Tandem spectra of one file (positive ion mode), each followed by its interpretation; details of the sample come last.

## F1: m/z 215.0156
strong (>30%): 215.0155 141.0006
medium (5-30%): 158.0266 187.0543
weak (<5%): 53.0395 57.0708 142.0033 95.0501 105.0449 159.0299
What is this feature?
Ion formula probably C6H8NaO7+. Eluted at 1.8 min. Collision energy 30.

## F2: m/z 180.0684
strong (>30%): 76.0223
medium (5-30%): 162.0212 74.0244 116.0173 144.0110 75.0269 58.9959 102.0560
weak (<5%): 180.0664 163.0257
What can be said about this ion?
C6H14NO3S+; most likely C6H13NO3S as [M+H]+. No structure assigned. Class: Carboxylic acids and derivatives. Eluted at 1.7 min. Collision energy 30.
Annotated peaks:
- m/z 116.0173 C4H6NOS+
- m/z 102.0560 C4H8NO2+
- m/z 76.0223 C2H6NS+
- m/z 74.0244 C2H4NO2+
- m/z 58.9959 C2H3S+

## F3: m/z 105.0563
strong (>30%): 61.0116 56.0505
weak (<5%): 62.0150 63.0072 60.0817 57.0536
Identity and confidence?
C4H10NS+; most likely C4H9NS as [M+H]+. No structure assigned. The selected precursor is its M+1 isotope peak. Eluted at 1.7 min. Collision energy 30.

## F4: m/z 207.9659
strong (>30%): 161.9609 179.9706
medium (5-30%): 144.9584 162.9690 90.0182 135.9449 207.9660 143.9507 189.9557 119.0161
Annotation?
Likely inorganic or metal-containing ion. Eluted at 1.7 min. Collision energy 30.

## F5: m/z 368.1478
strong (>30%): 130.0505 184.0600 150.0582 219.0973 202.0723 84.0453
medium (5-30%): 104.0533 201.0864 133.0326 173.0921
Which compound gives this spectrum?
By mass alone: 173.0921 C7H13N2O3+, 130.0505 C5H8NO3+. Eluted at 1.7 min. Collision energy 30.

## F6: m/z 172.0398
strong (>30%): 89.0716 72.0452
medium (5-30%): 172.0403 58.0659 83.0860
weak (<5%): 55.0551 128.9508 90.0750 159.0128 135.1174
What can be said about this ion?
The ion is C5H11NNaO2S+. This ion alone may not settle the call. Eluted at 1.7 min. Collision energy 30.

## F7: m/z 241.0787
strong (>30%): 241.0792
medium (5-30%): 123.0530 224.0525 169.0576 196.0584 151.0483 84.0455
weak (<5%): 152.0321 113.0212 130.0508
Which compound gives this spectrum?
Tentatively N-lactoylglutamine, CC(O)C(=O)NC(CCC(N)=O)C(=O)O (C8H14N2O5, [M+Na]+). Class: Carboxylic acids and derivatives. Eluted at 1.7 min. Collision energy 30.
Chance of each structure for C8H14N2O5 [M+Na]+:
- N-lactoylglutamine, CC(O)C(=O)NC(CCC(N)=O)C(=O)O (0.67)
- none of these (0.33)
Annotated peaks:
- m/z 241.0792 C8H14N2NaO5+ (precursor)
- m/z 196.0584 C7H11NNaO4+
- m/z 152.0321 C5H7NNaO3+
- m/z 151.0483 C5H8N2NaO2+
- m/z 130.0508 C5H8NO3+
- m/z 123.0530 C4H8N2NaO+
- m/z 113.0212 C3H6NaO3+
- m/z 84.0455 C4H6NO+

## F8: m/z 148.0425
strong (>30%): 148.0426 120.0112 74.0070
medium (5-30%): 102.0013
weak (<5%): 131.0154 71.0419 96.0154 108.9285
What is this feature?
The ion is C5H10NO2S+. Class: Carboxylic acids and derivatives. This scan alone may not settle the call. Eluted at 1.7 min. Collision energy 30.
Chance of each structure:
- thiomorpholine-3-carboxylic acid, O=C(O)C1CSCCN1 as [M+H]+ (0.17)
- Hydroxyethylcysteine, NC(CSCCO)C(=O)O as [M+H-H2O]+ (0.13)
- none of these (0.70)
Annotated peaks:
- m/z 148.0426 C5H10NO2S+ (precursor)
- m/z 120.0112 C3H6NO2S+
- m/z 102.0013 C3H4NOS+
- m/z 74.0070 C2H4NS+

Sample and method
Sample origin: Homo sapiens
MS platform: Agilent 6545 QTOF
Preparation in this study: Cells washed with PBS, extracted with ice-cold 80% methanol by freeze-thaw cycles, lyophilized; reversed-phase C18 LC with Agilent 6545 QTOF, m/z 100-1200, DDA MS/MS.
Run details: material: breast cancer cells; strain: MDA-MB-231; genotype: KDM2B knockdown (shKDM2B); extract: 80% methanol; chromatography: Reversed phase; Agilent InfityLab Poroshell 120 SB-C18 (100 x 2.1mm, 2.7um)
Data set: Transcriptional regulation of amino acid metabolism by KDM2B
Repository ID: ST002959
